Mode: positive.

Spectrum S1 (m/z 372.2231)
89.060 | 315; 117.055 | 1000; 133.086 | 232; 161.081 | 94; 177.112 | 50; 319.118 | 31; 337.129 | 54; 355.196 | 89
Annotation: Fragment formulas: 133.086 C6H13O3+, 117.055 C5H9O3+, 89.060 C4H9O2+. Likely COC(=O)COCCOCCOCCOCCOCCOCCO (C15H30O9, [M+NH4]+). Class: Carboxylic acids and derivatives. Confidence 0.73. Observed at 4.1 min.
Ranked candidates for C15H30O9 [M+NH4]+: COC(=O)COCCOCCOCCOCCOCCOCCO, p=73%; O=C(O)CCOCCOCCOCCOCCOCCOCCO, p=5%; not listed, p=22%

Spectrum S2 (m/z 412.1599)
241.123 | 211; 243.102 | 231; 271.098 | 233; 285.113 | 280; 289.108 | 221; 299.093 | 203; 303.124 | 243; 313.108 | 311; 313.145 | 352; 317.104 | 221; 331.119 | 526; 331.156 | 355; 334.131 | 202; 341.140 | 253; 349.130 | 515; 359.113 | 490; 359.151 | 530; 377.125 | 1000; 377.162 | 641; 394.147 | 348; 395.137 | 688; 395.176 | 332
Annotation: Assigned ions: 359.113 C19H19O7+, 331.119 C18H19O6+. Ion C19H26NO9+, likely [M+NH4]+ of C19H22O9; structure open. Observed at 4.2 min.

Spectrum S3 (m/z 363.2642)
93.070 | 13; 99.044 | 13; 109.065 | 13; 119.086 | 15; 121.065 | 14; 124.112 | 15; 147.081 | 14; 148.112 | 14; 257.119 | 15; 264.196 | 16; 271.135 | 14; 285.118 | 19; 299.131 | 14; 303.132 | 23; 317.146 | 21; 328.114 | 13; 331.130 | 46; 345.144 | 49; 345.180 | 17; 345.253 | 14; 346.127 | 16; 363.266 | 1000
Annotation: Losses from the precursor: H2O to 345.253. Tentative composition C21H35N2O3+. This scan alone may not settle the call. Observed at 4.2 min.

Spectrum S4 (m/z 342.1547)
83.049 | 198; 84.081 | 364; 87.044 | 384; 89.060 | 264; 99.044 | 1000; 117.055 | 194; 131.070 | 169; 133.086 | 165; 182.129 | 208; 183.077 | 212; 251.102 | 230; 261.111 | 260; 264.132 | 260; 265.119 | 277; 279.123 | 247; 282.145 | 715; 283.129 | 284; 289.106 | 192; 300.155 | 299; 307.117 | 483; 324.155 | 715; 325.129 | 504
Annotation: Losses from the precursor: NH3 to 325.129, H2O + NH3 to 307.117. Fragments with one fitting formula: 133.086 C6H13O3+, 131.070 C6H11O3+, 117.055 C5H9O3+, 99.044 C5H7O2+, 89.060 C4H9O2+, 87.044 C4H7O2+, 84.081 C5H10N+, 83.049 C5H7O+. Formula: undetermined. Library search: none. Observed at 4.2 min.

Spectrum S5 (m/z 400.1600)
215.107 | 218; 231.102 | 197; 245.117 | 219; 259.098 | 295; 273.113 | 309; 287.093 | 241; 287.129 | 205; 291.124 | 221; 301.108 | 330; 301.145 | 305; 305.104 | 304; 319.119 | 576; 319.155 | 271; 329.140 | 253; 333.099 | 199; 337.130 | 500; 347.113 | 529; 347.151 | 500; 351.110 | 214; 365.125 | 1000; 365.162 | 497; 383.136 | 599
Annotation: Main product ions: 347.113 C18H19O7+, 301.108 C17H17O5+, 287.129 C17H19O4+, 273.113 C16H17O4+, 245.117 C15H17O3+, 215.107 C14H15O2+. Ion C18H26NO9+, likely [M+NH4]+ of C18H22O9; structure open. Observed at 4.2 min.

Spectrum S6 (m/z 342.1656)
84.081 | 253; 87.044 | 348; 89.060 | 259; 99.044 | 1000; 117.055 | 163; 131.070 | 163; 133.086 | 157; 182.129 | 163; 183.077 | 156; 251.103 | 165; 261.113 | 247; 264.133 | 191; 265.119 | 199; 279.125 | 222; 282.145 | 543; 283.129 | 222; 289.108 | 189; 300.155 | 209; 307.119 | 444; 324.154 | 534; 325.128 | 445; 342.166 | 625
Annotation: Losses from the precursor: H2O to 324.154, C2H2O to 300.155, C2H4O2 to 282.145, C3H9NO2 to 251.103. Assigned ions: 282.145 C13H20N3O4+, 99.044 C5H7O2+, 87.044 C4H7O2+. Tentative composition C15H24N3O6+. Confidence 0.71. Observed at 4.2 min.

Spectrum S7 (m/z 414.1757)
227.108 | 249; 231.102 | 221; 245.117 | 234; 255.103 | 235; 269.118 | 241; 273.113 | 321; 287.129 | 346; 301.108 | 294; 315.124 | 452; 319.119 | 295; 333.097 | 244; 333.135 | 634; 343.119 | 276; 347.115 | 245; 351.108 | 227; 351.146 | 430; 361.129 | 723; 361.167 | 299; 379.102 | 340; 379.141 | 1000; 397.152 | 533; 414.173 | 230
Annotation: Peaks explained: 361.129 C19H21O7+, 315.124 C18H19O5+, 287.129 C17H19O4+. Ion C19H28NO9+, likely [M+NH4]+ of C19H24O9; structure open. Observed at 4.2 min.

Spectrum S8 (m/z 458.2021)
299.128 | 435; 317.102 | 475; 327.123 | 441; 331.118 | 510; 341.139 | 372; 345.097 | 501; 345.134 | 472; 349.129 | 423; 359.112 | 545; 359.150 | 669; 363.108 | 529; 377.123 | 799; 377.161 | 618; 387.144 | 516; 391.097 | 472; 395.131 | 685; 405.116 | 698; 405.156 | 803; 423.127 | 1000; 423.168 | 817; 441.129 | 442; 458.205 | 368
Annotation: Peaks explained: 405.156 C21H25O8+, 377.123 C19H21O8+. Ion C21H32NO10+, likely [M+NH4]+ of C21H28O10; structure open. Confidence 0.95. Observed at 4.3 min.

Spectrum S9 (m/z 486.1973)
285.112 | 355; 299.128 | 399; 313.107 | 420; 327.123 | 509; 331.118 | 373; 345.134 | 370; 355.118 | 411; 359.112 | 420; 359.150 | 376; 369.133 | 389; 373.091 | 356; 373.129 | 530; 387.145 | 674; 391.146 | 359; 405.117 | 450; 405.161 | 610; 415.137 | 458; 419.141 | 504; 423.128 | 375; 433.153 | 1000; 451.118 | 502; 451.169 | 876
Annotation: Composition C22H32NO11+; not identified further. Observed at 4.4 min.

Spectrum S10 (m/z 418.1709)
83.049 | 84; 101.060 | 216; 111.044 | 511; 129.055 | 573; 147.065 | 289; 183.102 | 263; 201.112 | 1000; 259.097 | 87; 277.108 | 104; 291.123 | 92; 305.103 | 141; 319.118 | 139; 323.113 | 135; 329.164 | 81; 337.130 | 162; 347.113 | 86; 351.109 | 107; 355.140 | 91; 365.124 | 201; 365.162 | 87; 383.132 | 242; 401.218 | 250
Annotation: Ion C18H28NO10+, likely [M+NH4]+ of C18H24O10; structure open. This scan alone may not settle the call. Confidence 0.87. Observed at 4.4 min.

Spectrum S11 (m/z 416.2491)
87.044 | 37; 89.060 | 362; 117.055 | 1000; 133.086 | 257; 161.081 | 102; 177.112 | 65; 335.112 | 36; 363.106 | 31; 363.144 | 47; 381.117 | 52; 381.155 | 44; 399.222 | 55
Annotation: Peaks explained: 399.222 C17H35O10+, 177.112 C8H17O4+, 161.081 C7H13O4+, 133.086 C6H13O3+, 117.055 C5H9O3+, 89.060 C4H9O2+. [M+NH4]+ of C17H34O10; a weak lead is COC(=O)COCCOCCOCCOCCOCCOCCOCCO or something close to it. Confidence 0.52. Observed at 4.4 min.
Ranked candidates for C17H34O10 [M+NH4]+: COC(=O)COCCOCCOCCOCCOCCOCCOCCO, p=38%; not listed, p=62%

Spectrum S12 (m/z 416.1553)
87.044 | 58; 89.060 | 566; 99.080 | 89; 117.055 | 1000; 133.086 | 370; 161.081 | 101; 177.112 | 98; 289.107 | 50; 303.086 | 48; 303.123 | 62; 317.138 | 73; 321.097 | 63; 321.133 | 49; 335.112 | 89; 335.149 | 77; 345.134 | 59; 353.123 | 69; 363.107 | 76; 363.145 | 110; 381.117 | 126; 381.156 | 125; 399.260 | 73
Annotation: Fragment formulas: 177.112 C8H17O4+, 161.081 C7H13O4+, 133.086 C6H13O3+, 117.055 C5H9O3+, 99.080 C6H11O+, 89.060 C4H9O2+. Ion C18H26NO10+, likely [M+NH4]+ of C18H22O10; structure open. Confidence 0.85. Observed at 4.4 min.

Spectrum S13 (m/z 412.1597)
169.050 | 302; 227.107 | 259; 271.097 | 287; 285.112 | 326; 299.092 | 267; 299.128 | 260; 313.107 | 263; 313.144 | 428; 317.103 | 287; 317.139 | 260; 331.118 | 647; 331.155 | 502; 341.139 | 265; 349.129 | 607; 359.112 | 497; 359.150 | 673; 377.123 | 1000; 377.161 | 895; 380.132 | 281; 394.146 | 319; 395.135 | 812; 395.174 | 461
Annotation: Losses from the precursor: H2O + NH3 to 377.123. Ion C19H26NO9+, likely [M+NH4]+ of C19H22O9; structure open. Confidence 0.88. Observed at 4.5 min.

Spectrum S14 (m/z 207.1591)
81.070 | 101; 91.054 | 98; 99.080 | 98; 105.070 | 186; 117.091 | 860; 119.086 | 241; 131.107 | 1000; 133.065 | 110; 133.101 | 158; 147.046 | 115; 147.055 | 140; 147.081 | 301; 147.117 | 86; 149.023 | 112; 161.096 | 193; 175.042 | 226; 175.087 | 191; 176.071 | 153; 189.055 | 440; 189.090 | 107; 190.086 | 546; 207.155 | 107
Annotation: Peaks explained: 131.107 C7H15O2+, 119.086 C9H11+, 117.091 C6H13O2+. Ion C10H23O4+, likely [M+H]+ of C10H22O4; structure open. Observed at 4.6 min.

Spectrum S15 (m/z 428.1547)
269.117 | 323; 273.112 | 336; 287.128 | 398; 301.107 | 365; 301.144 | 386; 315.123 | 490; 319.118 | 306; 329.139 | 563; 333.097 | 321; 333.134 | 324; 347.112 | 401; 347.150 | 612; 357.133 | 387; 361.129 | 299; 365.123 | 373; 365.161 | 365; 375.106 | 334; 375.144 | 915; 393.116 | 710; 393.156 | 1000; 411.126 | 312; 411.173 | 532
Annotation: Assigned ions: 347.112 C18H19O7+, 315.123 C18H19O5+. Ion C19H26NO10+, likely [M+NH4]+ of C19H22O10; structure open. Confidence 0.90. Observed at 4.6 min.

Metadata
Source given for the study: environmental samples
Mass spectrometer: Q Exactive
Study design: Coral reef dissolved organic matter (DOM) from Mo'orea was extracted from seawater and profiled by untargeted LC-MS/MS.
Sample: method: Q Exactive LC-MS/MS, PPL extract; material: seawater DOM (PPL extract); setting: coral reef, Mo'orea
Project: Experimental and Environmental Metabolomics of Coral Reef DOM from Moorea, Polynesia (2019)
